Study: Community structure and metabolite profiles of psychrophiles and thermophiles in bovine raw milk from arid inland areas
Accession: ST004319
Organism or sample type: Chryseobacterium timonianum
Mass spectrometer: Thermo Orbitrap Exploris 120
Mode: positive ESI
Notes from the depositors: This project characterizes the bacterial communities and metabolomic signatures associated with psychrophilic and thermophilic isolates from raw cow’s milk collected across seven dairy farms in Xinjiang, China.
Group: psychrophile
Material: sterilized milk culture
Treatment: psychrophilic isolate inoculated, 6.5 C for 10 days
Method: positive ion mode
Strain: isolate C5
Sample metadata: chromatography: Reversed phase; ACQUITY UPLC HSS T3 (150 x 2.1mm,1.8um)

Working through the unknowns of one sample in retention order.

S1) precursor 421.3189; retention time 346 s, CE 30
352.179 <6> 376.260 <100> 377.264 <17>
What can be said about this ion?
Losses from the precursor: C2H7N to 376.260. Candidate ion formulas, none certain: C23H41N4O3+ 0.49.

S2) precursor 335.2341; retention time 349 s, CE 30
86.097 <100>[C5H12N+] 132.102 <41>[C6H14NO2+]
Which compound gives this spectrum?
Best ion formula, uncertain: C19H31N2O3+. (p = 0.52)

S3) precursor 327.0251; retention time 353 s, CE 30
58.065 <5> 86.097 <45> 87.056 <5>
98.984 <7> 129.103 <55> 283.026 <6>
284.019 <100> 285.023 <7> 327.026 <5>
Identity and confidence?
Composition C12H16Cl3N2O2+; not identified further. Likely class: Phenol ethers. The selected precursor is its M+2 isotope peak. (p = 0.97)

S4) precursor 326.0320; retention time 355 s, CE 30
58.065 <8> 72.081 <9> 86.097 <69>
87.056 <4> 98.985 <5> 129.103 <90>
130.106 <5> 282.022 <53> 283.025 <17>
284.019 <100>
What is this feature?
Composition C12H16Cl3N2O2+; not identified further. Likely class: Phenol ethers. The selected precursor is its M+1 isotope peak. (p = 0.93)

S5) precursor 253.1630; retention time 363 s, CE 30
69.070 <14>[C5H9+] 81.070 <30>[C6H9+] 83.086 <13>[C6H11+]
93.070 <25>[C7H9+] 95.086 <39>[C7H11+] 105.070 <39>[C8H9+]
107.086 <33>[C8H11+] 109.102 <32>[C8H13+] 119.086 <30>[C9H11+]
121.102 <35>[C9H13+] 123.117 <16>[C9H15+] 133.102 <33>[C10H13+]
135.117 <25>[C10H15+] 147.118 <100>[C11H15+] 161.134 <15>
203.180 <45>[C15H23+ (H2OS lost)] 253.164 <96>[precursor]
What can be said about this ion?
Best ion formula, uncertain: C15H25OS+. (p = 0.58)

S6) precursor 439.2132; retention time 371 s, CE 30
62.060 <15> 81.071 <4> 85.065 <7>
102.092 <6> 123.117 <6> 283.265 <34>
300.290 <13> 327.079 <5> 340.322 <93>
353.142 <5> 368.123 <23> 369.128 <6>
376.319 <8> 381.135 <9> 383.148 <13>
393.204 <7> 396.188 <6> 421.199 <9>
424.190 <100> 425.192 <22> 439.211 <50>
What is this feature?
Composition C26H31O6+; not identified further. This scan alone may not settle the call.

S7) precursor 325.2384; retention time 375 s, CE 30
69.070 <25>[C5H9+] 71.086 <45>[C5H11+] 81.070 <30>[C6H9+]
88.076 <49> 99.081 <46>[C6H11O+] 109.065 <25>[C7H9O+]
165.128 <83>[C11H17O+] 181.160 <24>[C12H21O+] 219.887 <23>
261.222 <60>[C18H29O+ (CH2O2 + H2O lost)] 289.217 <61>[C19H29O2+ (2 H2O lost)] 307.228 <100>[C19H31O3+ (H2O lost)]
Best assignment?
Ion C19H33O4+, likely [M+H]+ of C19H32O4; structure open. (p = 0.88)

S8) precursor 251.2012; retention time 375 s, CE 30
52.969 <10> 57.070 <46>[C4H9+] 67.055 <29>[C5H7+]
81.070 <25>[C6H9+] 85.065 <31>[C5H9O+] 95.086 <35>[C7H11+]
109.102 <29>[C8H13+] 113.096 <15>[C7H13O+] 121.101 <15>[C9H13+]
133.103 <13> 168.965 <12> 194.118 <100>
195.121 <27>
Which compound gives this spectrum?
Best ion formula, uncertain: C16H27O2+. (p = 0.61).
Chance of each structure for C16H26O2 [M+H]+: COC1(C2=CCC(CO)=CC2)CCC(C)C1(C)C 5%; CC1=CC(C)C2(COC3(CCCC3)OC2)C(C)C1 4%; Methyl isodrimeninol, COC1OCC2=CCC3C(C)(C)CCCC3(C)C21 4%; other 87%

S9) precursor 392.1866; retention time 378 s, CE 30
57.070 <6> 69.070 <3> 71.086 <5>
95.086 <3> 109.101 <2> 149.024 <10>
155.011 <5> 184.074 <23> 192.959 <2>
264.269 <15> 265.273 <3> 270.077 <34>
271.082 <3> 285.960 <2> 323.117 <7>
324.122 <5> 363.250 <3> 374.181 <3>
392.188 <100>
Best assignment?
By mass alone: 109.101 C8H13+, 95.086 C7H11+, 71.086 C5H11+, 69.070 C5H9+, 57.070 C4H9+.

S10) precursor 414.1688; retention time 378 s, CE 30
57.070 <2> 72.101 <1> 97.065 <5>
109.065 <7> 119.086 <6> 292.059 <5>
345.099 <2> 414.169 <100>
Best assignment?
By mass alone: 119.086 C9H11+, 109.065 C7H9O+, 97.065 C6H9O+, 57.070 C4H9+. Candidate ion formulas, none certain: C24H25NNaO4+ 0.25.

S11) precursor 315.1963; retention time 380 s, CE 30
57.070 <8>[C4H9+] 62.060 <10> 71.086 <5>[C5H11+]
187.112 <100>[C13H15O+] 188.116 <9> 199.113 <8>[C14H15O+]
213.128 <5>[C15H17O+] 227.143 <7> 269.191 <11>[C19H25O+ (CH2O2 lost)]
296.331 <10> 315.196 <33>[precursor]
Which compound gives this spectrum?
Tentatively CC(C)c1ccc2c(c1)C(=O)CC1C(C)(C(=O)O)CCCC21C (C20H26O3, [M+H]+). Likely class: Prenol lipids. (p = 0.65).
Chance of each structure for C20H26O3 [M+H]+: CC(C)c1ccc2c(c1)C(=O)CC1C(C)(C(=O)O)CCCC21C 65%; CC(C)c1ccc2c(c1)C(=O)CC1C(C)(C)CCCC21C(=O)O 6%; CC(C)c1ccc2c(c1)C(=O)CC1C(C)(OC=O)CCCC21C 5%; CC(C)c1ccc2c(c1)CC(=O)C1C(C)(C(=O)O)CCCC21C 4%; CC(C)c1ccc2c(c1)C(=O)CC1(C)C(C(=O)O)CCCC21C 4%; other 16%

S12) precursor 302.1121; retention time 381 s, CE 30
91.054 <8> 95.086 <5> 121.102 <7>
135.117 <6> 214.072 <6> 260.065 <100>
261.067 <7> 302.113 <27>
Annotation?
Losses from the precursor: C3H6 to 260.065. By mass alone: 121.102 C9H13+, 95.086 C7H11+, 91.054 C7H7+. Candidate ion formulas, none certain: C13H17N3NaO4+ 0.16.

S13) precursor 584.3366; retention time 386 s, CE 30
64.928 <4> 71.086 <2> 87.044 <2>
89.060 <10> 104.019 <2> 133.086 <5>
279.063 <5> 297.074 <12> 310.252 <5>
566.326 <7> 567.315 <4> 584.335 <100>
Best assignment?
Losses from the precursor: H2O to 566.326. By mass alone: 133.086 C6H13O3+, 89.060 C4H9O2+, 87.044 C4H7O2+, 71.086 C5H11+. Often a marker: 133.086 (polyethylene glycol unit), 89.060 (polyethylene glycol unit); isomers are possible.

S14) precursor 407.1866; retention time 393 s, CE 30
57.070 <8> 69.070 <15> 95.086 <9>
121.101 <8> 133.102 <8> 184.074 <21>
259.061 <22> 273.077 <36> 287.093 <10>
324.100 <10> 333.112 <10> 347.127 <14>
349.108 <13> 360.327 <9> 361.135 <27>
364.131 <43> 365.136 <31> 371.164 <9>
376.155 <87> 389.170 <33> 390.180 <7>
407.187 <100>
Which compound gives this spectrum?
Best ion formula, uncertain: C25H27O5+.

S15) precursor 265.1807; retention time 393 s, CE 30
55.054 <2>[C4H7+] 67.097 <1> 69.070 <3>[C5H9+]
95.086 <4>[C7H11+] 97.101 <2>[C7H13+] 101.024 <4>[C4H5O3+]
107.086 <2>[C8H11+] 109.101 <1>[C8H13+] 121.102 <2>[C9H13+]
135.080 <2>[C9H11O+] 149.134 <2>[C11H17+] 154.063 <1>[C8H10O3+•]
163.076 <2>[C10H11O2+] 167.071 <3>[C9H11O3+ (C7H14 lost)] 177.091 <3>[C11H13O2+ (C5H12O lost)]
193.085 <1> 194.095 <9>[C11H14O3+•] 195.101 <3>
265.181 <100>[precursor]
Which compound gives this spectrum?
Ion C16H25O3+, likely [M+H]+ of C16H24O3; structure open. (p = 0.90).
Chance of each structure for C16H24O3 [M+H]+: Fusolanone A, CCC(C)CC(C)C=C(C)c1cc(=O)cc(OC)o1 36%; Fusariumin D, CCC(C)CC(C)C=C(C)C1=CC(=CC(=O)OC)O1 4%; other 60%

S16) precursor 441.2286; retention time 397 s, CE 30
57.070 <37>[C4H9+] 69.070 <23>[C5H9+] 71.086 <26>[C5H11+]
83.086 <28>[C6H11+] 89.060 <47> 95.086 <36>[C7H11+]
97.102 <26>[C7H13+] 107.086 <22>[C8H11+] 121.841 <18>
223.018 <18> 289.108 <84>[C16H17O5+] 337.142 <24>
340.130 <32> 353.179 <22> 355.156 <100>[C21H23O5+ (C5H10O lost)]
373.353 <18> 405.204 <27> 423.220 <47>
What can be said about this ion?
Best ion formula, uncertain: C26H33O6+. Another ion of the same compound would help confirm this. (p = 0.86)

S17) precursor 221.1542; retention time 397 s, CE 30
57.070 <7>[C4H9+ from *CC(C)C] 71.086 <31>[C5H11+ from *CCC(C)C] 81.070 <56>[C6H9+]
95.050 <6>[C6H7O+] 99.081 <8>[C6H11O+ from *C(=O)CCC(C)C] 107.049 <8>[C7H7O+]
119.049 <7>[C8H7O+] 123.044 <7>[C7H7O2+ (C7H14 lost)] 133.065 <18>[C9H9O+ (C5H12O lost)]
135.081 <17>[C9H11O+ (C5H10O lost)] 137.060 <6>[C8H9O2+ (C6H12 lost)] 147.081 <22>[C10H11O+ (C4H10O lost)]
149.096 <12>[C10H13O+ (C4H8O lost)] 151.076 <32>[C9H11O2+ from *C(=O)c1ccc(OCC)cc1] 161.096 <9>[C11H13O+ (C3H8O lost)]
163.112 <7>[C11H15O+ (C3H6O lost)] 165.091 <21>[C10H13O2+ from *CC(=O)c1ccc(OCC)cc1] 175.112 <17>[C12H15O+ (C2H6O lost)]
179.107 <6>[C11H15O2+ (C3H6 lost)] 193.122 <5>[C12H17O2+ (C2H4 lost)] 203.144 <12>[C14H19O+ (H2O lost)]
221.154 <100>[precursor]
Best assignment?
[M+H]+ of C14H20O2, probably 1-(4-ethoxyphenyl)-4-methylpentan-1-one, CCOc1ccc(C(=O)CCC(C)C)cc1. Likely class: Organooxygen compounds. (p = 0.72).
Chance of each structure for C14H20O2 [M+H]+: 1-(4-ethoxyphenyl)-4-methylpentan-1-one, CCOc1ccc(C(=O)CCC(C)C)cc1 72%; other 28%

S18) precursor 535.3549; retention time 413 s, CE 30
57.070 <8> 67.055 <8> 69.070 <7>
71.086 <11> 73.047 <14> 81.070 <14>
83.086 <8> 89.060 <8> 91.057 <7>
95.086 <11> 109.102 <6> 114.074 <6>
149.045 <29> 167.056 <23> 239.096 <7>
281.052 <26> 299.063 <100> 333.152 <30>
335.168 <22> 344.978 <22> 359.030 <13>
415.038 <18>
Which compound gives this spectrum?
By mass alone: 149.045 C5H9O5+, 109.102 C8H13+, 95.086 C7H11+, 89.060 C4H9O2+, 83.086 C6H11+, 81.070 C6H9+, 71.086 C5H11+, 69.070 C5H9+, 67.055 C5H7+, 57.070 C4H9+.

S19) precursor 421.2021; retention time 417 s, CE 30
57.070 <41>[C4H9+] 95.086 <5>[C7H11+] 107.086 <9>[C8H11+]
135.081 <23>[C9H11O+] 147.117 <31>[C11H15+] 270.089 <12>[C16H14O4+•]
273.114 <5>[C16H17O4+] 285.113 <97>[C17H17O4+] 286.120 <37>[C17H18O4+•]
287.127 <9> 313.108 <6>[C18H17O5+] 325.144 <7>[C20H21O4+ (C6H8O lost)]
352.131 <5> 352.680 <7> 363.121 <6>
365.139 <7>[C22H21O5+ (C4H8 lost)] 378.144 <36> 379.151 <9>
393.209 <17> 403.190 <8> 406.180 <5>
421.202 <100>[precursor]
What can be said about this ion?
Best ion formula, uncertain: C26H29O5+. (p = 0.87)

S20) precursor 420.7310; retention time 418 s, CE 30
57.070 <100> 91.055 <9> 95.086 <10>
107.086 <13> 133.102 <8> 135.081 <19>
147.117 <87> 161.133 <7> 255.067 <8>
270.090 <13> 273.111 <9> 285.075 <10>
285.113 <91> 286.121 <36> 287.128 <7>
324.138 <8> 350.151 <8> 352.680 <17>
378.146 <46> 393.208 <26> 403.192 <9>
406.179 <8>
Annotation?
By mass alone: 161.133 C12H17+, 147.117 C11H15+, 135.081 C9H11O+, 107.086 C8H11+, 95.086 C7H11+, 91.055 C7H7+, 57.070 C4H9+. The spectrum may be mixed.

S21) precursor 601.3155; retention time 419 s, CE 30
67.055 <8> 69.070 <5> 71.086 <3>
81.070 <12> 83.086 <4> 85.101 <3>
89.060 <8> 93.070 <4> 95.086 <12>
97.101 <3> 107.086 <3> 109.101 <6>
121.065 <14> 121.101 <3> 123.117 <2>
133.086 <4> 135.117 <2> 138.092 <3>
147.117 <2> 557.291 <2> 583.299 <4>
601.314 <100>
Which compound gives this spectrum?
By mass alone: 147.117 C11H15+, 138.092 C8H12NO+, 135.117 C10H15+, 133.086 C6H13O3+, 123.117 C9H15+, 121.101 C9H13+, 121.065 C8H9O+, 109.101 C8H13+, 107.086 C8H11+, 97.101 C7H13+, 95.086 C7H11+, 93.070 C7H9+, 89.060 C4H9O2+, 85.101 C6H13+, 83.086 C6H11+, 81.070 C6H9+, 71.086 C5H11+, 69.070 C5H9+, 67.055 C5H7+. Often a marker: 133.086 (polyethylene glycol unit), 89.060 (polyethylene glycol unit); isomers are possible. Candidate ion formulas, none certain: C35H46NaO7+ 0.13.

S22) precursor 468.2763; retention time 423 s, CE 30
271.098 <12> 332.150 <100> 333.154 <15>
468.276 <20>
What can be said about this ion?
Candidate ion formulas, none certain: C28H38NO5+ 0.82. If C28H38NO5+: main product ions: 332.150 C18H22NO5+, 271.098 C16H15O4+.
